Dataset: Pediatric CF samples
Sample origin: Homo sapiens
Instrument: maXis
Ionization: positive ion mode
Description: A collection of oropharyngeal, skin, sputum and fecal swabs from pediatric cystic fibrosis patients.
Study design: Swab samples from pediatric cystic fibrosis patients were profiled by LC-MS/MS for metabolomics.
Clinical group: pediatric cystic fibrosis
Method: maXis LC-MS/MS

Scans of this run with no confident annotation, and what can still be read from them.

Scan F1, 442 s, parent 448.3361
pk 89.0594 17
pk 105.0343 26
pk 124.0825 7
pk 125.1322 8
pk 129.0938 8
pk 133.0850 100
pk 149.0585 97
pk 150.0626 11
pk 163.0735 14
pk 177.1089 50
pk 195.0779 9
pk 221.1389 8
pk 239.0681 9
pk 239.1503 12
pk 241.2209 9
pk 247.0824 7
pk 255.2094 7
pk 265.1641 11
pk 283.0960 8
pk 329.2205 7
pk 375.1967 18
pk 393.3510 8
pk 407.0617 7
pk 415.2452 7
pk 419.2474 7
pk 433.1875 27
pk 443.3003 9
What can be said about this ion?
Best ion formula, uncertain: C25H47NNaO4+. Another ion of the same compound would help confirm this.
Fragment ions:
  125.1322 = C9H17+
  149.0585 = C9H9O2+
  239.1503 = C13H21NO3+•

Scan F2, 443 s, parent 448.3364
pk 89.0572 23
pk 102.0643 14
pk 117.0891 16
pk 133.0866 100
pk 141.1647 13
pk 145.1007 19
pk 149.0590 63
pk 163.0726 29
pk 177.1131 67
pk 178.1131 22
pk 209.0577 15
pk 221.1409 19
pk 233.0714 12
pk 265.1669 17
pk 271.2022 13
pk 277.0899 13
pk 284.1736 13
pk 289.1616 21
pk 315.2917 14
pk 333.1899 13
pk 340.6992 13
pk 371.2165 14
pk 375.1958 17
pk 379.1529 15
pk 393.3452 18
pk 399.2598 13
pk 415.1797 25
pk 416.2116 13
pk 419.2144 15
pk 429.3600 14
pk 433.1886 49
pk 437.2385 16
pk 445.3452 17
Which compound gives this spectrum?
Best ion formula, uncertain: C25H47NNaO4+. Another ion of the same compound would help confirm this.

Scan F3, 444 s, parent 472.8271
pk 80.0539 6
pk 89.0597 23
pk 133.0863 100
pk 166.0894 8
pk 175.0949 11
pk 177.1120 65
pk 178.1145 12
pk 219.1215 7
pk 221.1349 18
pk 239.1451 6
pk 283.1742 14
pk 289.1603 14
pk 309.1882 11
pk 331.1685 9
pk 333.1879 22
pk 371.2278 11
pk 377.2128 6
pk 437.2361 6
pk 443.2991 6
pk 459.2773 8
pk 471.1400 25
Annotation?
Fragments with one fitting formula: 133.0863 C6H13O3+, 89.0597 C4H9O2+. Often a marker: 133.0863 (polyethylene glycol unit), 89.0597 (polyethylene glycol unit); isomers are possible. No confident formula. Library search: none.

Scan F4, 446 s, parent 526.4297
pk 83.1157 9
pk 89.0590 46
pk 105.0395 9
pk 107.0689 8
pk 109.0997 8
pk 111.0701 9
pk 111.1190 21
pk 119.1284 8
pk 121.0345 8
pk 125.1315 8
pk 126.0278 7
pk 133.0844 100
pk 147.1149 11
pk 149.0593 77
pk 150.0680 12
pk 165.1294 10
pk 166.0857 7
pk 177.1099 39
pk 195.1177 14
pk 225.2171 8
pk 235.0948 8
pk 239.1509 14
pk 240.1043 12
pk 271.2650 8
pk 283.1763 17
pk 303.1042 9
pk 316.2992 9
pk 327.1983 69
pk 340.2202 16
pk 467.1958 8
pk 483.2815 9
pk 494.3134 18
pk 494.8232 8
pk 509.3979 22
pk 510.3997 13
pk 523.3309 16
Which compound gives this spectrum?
Best ion formula, uncertain: C27H60NO8+.

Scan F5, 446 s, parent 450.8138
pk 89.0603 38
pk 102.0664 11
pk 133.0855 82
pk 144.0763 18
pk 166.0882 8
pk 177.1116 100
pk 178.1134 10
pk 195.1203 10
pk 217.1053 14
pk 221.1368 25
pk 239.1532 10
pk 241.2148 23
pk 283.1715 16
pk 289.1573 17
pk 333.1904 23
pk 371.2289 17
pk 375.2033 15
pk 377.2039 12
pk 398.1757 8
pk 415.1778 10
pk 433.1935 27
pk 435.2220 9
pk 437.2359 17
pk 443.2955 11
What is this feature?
Fragments with one fitting formula: 144.0763 C5H10N3O2+, 133.0855 C6H13O3+. Often a marker: 133.0855 (polyethylene glycol unit); isomers are possible. No confident formula. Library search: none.

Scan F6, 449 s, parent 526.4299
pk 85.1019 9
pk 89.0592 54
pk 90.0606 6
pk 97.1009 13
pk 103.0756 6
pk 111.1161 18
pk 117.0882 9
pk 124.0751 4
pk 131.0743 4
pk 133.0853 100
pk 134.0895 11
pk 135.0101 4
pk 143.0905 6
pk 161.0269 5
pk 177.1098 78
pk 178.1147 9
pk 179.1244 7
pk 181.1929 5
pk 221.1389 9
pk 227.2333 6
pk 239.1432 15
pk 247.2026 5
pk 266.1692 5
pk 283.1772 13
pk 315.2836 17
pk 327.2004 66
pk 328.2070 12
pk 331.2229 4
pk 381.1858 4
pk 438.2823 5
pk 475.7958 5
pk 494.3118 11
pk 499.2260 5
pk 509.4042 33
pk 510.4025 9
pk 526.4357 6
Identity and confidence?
Best ion formula, uncertain: C27H60NO8+. Likely class: Organooxygen compounds.
Fragment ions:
  85.1019 = C6H13+
  97.1009 = C7H13+
  103.0756 = C5H11O2+
  111.1161 = C8H15+
  327.2004 = C14H31O8+ (C13H29N lost)
  509.4042 = C27H57O8+ (NH3 lost)
  526.4357 = precursor
Ranked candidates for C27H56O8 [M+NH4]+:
  CCCCCCCCCCCCCOCCOCCOCCOCCOCCOCCOCCO, p=0.06
  CC(C)CCCCCCCCCCOCCOCCOCCOCCOCCOCCOCCO, p=0.04
  not listed, p=0.90

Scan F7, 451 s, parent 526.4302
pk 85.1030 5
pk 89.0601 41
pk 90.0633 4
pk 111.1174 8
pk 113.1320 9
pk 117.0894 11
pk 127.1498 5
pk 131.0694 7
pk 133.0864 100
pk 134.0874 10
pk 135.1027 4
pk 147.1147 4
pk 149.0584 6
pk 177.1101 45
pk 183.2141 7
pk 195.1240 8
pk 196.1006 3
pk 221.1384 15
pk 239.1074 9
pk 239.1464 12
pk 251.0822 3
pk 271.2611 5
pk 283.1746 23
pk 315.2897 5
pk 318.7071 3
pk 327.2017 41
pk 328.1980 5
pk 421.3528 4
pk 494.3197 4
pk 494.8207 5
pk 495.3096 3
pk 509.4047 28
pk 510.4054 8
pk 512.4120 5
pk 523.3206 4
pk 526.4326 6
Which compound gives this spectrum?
C27H60NO8+; most likely C27H56O8 as [M+NH4]+. No structure assigned. Likely class: Organooxygen compounds. A better scan would help confirm this.
Fragment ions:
  111.1174 = C8H15+
  113.1320 = C8H17+
  131.0694 = C6H11O3+
  149.0584 = C9H9O2+
  271.2611 = C17H35O2+
  283.1746 = C12H27O7+
  327.2017 = C14H31O8+ (C13H29N lost)
  509.4047 = C27H57O8+ (NH3 lost)
  526.4326 = precursor
Ranked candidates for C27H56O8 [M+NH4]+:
  CCCCCCCCCCCCCOCCOCCOCCOCCOCCOCCOCCO, p=0.21
  CC(C)CCCCCCCCCCOCCOCCOCCOCCOCCOCCOCCO, p=0.13
  not listed, p=0.66

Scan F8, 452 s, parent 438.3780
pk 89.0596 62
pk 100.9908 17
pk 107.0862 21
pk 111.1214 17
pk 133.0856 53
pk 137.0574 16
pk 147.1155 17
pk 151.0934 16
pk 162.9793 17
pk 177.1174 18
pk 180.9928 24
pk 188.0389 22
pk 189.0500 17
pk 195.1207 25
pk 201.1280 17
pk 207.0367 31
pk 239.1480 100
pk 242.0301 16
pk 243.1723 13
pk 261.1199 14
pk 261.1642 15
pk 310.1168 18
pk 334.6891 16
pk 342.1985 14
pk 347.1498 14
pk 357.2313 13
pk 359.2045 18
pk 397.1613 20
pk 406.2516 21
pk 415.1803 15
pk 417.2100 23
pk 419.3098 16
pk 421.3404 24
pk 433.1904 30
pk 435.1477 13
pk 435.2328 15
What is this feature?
Best ion formula, uncertain: C23H52NO6+. Much of the strong signal is not assigned to this ion.

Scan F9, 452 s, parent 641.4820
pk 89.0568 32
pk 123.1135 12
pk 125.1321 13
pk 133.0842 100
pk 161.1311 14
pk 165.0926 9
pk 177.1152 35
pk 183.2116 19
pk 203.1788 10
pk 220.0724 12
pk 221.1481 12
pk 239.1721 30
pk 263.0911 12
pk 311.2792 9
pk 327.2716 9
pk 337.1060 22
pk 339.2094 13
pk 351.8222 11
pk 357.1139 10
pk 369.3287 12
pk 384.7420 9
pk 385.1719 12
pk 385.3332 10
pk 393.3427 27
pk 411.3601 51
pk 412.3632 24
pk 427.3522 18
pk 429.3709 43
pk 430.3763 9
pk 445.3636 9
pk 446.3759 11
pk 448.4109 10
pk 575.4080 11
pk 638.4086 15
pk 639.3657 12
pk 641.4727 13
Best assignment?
Best ion formula, uncertain: C33H69O11+. A better scan would help confirm this. Much of the strong signal is not assigned to this ion.

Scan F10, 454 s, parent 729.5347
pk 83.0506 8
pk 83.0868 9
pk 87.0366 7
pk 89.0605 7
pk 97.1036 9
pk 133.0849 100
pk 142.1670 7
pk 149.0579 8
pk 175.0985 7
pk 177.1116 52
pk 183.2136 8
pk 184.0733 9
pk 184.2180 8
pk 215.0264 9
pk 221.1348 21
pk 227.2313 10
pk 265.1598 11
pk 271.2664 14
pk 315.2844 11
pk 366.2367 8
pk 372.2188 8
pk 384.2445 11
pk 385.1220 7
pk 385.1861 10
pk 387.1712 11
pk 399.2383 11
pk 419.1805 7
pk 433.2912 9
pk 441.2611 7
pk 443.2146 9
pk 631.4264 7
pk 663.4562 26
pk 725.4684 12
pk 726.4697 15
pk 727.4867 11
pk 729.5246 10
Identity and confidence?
C37H77O13+; most likely C37H76O13 as [M+H]+. No structure assigned.
Fragment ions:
  133.0849 = C6H13O3+
  177.1116 = C8H17O4+
  385.1861 = C19H29O8+
  399.2383 = C21H35O7+
  631.4264 = C30H63O13+ (C7H14 lost)
Ranked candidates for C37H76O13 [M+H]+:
  CCCCCCCCCCCCCOCCOCCOCCOCCOCCOCCOCCOCCOCCOCCOCCOCCO, p=0.11
  CC(C)CCCCCCCCCCOCCOCCOCCOCCOCCOCCOCCOCCOCCOCCOCCOCCO, p=0.05
  not listed, p=0.84

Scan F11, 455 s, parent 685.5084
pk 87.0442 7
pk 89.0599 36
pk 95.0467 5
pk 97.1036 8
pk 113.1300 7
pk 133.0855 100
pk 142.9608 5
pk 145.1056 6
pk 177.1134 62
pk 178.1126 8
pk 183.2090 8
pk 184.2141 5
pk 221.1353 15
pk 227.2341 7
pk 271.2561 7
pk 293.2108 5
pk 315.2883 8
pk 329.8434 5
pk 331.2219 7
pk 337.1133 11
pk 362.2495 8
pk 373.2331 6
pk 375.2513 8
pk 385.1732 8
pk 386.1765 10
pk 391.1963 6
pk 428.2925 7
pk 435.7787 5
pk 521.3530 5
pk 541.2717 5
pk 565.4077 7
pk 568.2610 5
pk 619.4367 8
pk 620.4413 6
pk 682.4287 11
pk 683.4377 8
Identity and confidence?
Best ion formula, uncertain: C35H73O12+. Likely class: Organooxygen compounds.
Fragment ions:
  87.0442 = C4H7O2+
  89.0599 = C4H9O2+
  133.0855 = C6H13O3+
  293.2108 = C18H29O3+
  315.2883 = C19H39O3+
  375.2513 = C23H35O4+
  619.4367 = C33H63O10+ (C2H10O2 lost)
Ranked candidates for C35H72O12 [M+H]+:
  CCCCCCCCCCCCCOCCOCCOCCOCCOCCOCCOCCOCCOCCOCCOCCO, p=0.13
  CC(C)CCCCCCCCCCOCCOCCOCCOCCOCCOCCOCCOCCOCCOCCOCCO, p=0.04
  not listed, p=0.83

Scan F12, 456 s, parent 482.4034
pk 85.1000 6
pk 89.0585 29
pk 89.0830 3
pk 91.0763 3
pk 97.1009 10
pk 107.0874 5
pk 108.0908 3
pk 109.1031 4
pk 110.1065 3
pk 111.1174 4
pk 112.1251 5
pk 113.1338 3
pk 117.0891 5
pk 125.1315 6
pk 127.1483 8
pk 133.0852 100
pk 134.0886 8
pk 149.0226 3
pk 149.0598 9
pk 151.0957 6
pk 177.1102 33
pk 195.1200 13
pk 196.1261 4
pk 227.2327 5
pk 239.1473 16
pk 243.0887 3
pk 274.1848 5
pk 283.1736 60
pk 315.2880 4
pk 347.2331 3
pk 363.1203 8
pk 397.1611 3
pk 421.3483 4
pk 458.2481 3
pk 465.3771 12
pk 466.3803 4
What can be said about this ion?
C25H56NO7+; most likely C25H52O7 as [M+NH4]+. No structure assigned. Likely class: Organooxygen compounds. A better scan would help confirm this.
Fragment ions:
  85.1000 = C6H13+
  97.1009 = C7H13+
  111.1174 = C8H15+
  125.1315 = C9H17+
  127.1483 = C9H19+
  149.0598 = C9H9O2+
  151.0957 = C6H15O4+
  239.1473 = C10H23O6+
  283.1736 = C12H27O7+ (C13H29N lost)
  465.3771 = C25H53O7+ (NH3 lost)
Ranked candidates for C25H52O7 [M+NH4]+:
  CCCCCCCCCCCCCOCCOCCOCCOCCOCCOCCO, p=0.30
  CC(C)CCCCCCCCCCOCCOCCOCCOCCOCCOCCO, p=0.11
  not listed, p=0.59

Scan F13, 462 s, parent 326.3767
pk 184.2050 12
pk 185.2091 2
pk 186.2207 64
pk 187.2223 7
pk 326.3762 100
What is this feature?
Likely Didecyl-dimethylammonium, CCCCCCCCCC[N+](C)(C)CCCCCCCCCC or a close isomer (C22H48N, [M]+). Likely class: Organonitrogen compounds. A better scan would help confirm this.
Fragment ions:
  184.2050 = C12H26N+ (C10H22 lost)
  186.2207 = C12H28N+ (C10H20 lost)
  326.3762 = precursor
Ranked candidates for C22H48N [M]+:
  Didecyl-dimethylammonium, CCCCCCCCCC[N+](C)(C)CCCCCCCCCC, p=0.36
  not listed, p=0.64

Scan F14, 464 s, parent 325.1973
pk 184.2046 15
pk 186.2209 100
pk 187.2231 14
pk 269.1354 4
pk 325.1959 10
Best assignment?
The ion is C16H30NaO5+. Another ion of the same compound would help confirm this. Much of the strong signal is not assigned to this ion.

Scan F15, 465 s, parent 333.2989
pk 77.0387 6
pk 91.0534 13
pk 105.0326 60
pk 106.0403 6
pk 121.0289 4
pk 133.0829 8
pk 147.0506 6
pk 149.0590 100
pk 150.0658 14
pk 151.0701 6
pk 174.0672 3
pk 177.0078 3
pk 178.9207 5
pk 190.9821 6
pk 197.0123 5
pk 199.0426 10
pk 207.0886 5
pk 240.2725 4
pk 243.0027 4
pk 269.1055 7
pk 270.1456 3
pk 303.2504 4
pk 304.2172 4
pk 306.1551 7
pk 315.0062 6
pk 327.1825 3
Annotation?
Best ion formula, uncertain: C19H41O4+. A better scan would help confirm this.

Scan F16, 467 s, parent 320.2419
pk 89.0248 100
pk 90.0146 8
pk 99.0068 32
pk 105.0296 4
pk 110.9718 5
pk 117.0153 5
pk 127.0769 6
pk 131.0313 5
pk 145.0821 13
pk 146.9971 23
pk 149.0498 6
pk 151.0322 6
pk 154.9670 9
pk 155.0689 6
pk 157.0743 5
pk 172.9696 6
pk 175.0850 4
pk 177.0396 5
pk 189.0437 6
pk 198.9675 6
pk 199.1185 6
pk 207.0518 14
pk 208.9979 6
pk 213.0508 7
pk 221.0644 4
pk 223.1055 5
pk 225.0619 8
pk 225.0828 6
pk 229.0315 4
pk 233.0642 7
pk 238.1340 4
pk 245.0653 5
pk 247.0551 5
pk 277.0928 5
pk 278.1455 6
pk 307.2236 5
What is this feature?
Best ion formula, uncertain: C16H34NO5+. A better scan would help confirm this.
Fragment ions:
  99.0068 = C4H3O3+
  155.0689 = C8H11O3+ (C8H23NO2 lost)
